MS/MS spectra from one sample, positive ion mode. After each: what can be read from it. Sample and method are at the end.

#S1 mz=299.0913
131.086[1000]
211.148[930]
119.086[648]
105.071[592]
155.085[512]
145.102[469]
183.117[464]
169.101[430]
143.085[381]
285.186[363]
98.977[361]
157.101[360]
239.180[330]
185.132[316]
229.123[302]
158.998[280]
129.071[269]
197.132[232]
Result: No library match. No formula scored well. Low-mass fragments fit 155.085 C12H11+, 145.102 C11H13+, 131.086 C10H11+, 119.086 C9H11+. RT = 224 s

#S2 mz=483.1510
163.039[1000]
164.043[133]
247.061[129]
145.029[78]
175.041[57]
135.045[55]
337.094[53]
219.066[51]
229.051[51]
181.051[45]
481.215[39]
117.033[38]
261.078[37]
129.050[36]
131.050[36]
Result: Best ion formula, uncertain: C22H27O12+. (p = 0.72). RT = 166 s.
Peaks:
  247.061 = C13H11O5+
  219.066 = C12H11O4+
  145.029 = C9H5O2+
  135.045 = C8H7O2+

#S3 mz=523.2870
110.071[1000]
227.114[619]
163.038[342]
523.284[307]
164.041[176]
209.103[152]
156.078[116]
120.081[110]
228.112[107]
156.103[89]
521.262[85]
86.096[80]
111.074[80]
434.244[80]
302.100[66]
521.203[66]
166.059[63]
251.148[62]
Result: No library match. No formula scored well. Low-mass fragments fit 156.103 C8H14NO2+, 156.078 C6H10N3O2+, 120.081 C8H10N+, 110.071 C5H8N3+. Commonly read as 110.071 (histidine immonium), though other structures fit. RT = 249 s

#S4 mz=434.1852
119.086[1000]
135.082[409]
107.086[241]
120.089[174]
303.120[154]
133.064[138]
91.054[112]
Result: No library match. No formula scored well. Low-mass fragments fit 119.086 C9H11+, 91.054 C7H7+. RT = 378 s

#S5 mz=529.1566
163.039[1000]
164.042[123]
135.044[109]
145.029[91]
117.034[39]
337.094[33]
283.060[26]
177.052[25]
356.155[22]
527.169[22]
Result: Best ion formula, uncertain: C23H29O14+. (p = 0.55). RT = 183 s.
Peaks:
  145.029 = C9H5O2+
  135.044 = C8H7O2+

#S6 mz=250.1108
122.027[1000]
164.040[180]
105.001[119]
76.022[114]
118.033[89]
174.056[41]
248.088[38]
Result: C10H20NO4S+; most likely C10H19NO4S as [M+H]+. No structure assigned. Class: Carboxylic acids and derivatives. This scan alone may not settle the call. (p = 0.89). RT = 104 s.
Peaks:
  122.027 = C3H8NO2S+ loss of C7H12O2
  118.033 = C4H8NOS+ loss of C6H12O3
  105.001 = C3H5O2S+ loss of C7H15NO2
  76.022 = C2H6NS+ loss of C8H14O4
Candidates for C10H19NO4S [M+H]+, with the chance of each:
  N-acetylfelinine*, CC(=O)NC(CSC(C)(C)CCO)C(=O)O 0.14
  CC(=O)NC(CSCCC(C)(C)O)C(=O)O 0.03
  none of these 0.83

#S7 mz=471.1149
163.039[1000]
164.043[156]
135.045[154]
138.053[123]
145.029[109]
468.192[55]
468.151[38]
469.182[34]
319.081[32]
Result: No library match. No formula scored well. RT = 169 s

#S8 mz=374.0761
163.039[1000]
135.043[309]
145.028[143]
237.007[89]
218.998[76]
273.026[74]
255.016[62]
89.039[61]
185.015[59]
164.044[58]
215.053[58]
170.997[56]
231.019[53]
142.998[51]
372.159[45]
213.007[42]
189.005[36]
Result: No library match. No formula scored well. Low-mass fragments fit 89.039 C7H5+. RT = 55 s

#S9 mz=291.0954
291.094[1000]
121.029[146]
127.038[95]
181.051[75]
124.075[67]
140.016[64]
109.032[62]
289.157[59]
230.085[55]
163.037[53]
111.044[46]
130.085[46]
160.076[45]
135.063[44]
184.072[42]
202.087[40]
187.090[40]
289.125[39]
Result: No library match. No formula scored well. Low-mass fragments fit 111.044 C6H7O2+. RT = 27 s

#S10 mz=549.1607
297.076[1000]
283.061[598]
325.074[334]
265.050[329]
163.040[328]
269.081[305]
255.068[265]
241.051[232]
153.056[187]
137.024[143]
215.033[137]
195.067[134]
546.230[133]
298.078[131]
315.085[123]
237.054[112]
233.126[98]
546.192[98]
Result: Best ion formula, uncertain: C26H29O13+. (p = 0.65). RT = 217 s.
Peaks:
  297.076 = C17H13O5+
  283.061 = C16H11O5+
  269.081 = C16H13O4+
  265.050 = C16H9O4+
  241.051 = C14H9O4+
  237.054 = C15H9O3+
  153.056 = C8H9O3+
  137.024 = C7H5O3+

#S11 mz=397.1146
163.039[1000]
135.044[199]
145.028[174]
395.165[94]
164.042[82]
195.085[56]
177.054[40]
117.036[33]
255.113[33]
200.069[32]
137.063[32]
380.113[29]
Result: C18H21O10+; most likely C18H20O10 as [M+H]+. No structure assigned. (p = 0.85). RT = 230 s.
Peaks:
  177.054 = C10H9O3+
  145.028 = C9H5O2+
  135.044 = C8H7O2+
Candidates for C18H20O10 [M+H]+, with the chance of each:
  COC(=O)C12CC(O)C(O)C(O1)C(COC(=O)C=Cc1ccc(O)c(O)c1)O2 0.10
  CC(=O)OC1(C(=O)O)CC(O)C(OC(=O)C=Cc2ccc(O)c(O)c2)C(O)C1 0.04
  CC(=O)OC1C(O)CC(O)(C(=O)O)CC1OC(=O)C=Cc1ccc(O)c(O)c1 0.03
  none of these 0.83

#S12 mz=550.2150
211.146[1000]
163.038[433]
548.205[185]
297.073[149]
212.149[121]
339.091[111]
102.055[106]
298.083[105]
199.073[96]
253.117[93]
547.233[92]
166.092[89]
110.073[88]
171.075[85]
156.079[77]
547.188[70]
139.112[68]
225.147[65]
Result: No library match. No formula scored well. Low-mass fragments fit 139.112 C9H15O+, 102.055 C4H8NO2+. RT = 197 s

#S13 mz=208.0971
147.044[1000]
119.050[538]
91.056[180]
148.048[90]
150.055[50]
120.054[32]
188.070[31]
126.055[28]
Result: Best ion formula, uncertain: C11H14NO3+. This spectrum alone may not be enough to confirm it. (p = 0.84). RT = 119 s.
Peaks:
  150.055 = C8H8NO2+ loss of C3H6O
  147.044 = C9H7O2+ loss of C2H7NO
  119.050 = C8H7O+ loss of C3H7NO2

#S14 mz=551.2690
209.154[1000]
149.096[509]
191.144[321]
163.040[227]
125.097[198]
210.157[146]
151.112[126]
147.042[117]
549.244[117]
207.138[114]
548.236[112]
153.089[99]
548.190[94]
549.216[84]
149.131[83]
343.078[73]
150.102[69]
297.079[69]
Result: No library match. No formula scored well. Low-mass fragments fit 151.112 C10H15O+, 125.097 C8H13O+. RT = 186 s

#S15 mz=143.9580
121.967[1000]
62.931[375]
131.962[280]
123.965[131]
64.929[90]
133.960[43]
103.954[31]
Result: Reads as inorganic or metal-containing ion. (p = 0.80). RT = 750 s

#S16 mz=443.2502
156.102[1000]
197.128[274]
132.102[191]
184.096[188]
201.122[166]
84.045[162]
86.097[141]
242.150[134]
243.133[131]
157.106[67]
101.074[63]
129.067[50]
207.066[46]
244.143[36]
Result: Best ion formula, uncertain: C20H35N4O7+. (p = 0.59). RT = 280 s.
Peaks:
  242.150 = C11H20N3O3+
  207.066 = C11H11O4+
  197.128 = C10H17N2O2+
  184.096 = C7H12N4O2+•
  156.102 = C8H14NO2+
  132.102 = C6H14NO2+
  129.067 = C5H9N2O2+
  86.097 = C5H12N+
  84.045 = C4H6NO+

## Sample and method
Organism: Coffea arabica
Mass spectrometer: maXis
Preparation in this study: Solid coffee extracted in ethanol-water 19:1, brewed coffee in ethanol-water 9:1 (FoodOmics protocol); sulfadimethoxine internal standard; C18 reverse-phase UHPLC, Bruker maXis Impact HD, ESI positive, MS/MS.
Method: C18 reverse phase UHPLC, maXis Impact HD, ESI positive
Coffee form: ground
Latitude and longitude as deposited: 32.87 N, 117.23 W
Material: brewed liquid coffee
Extract: ethanol-water (9:1)
Title: Sytem wide MS class 2018 Food group 3 coffee
Keywords: coffee, food, GFOP
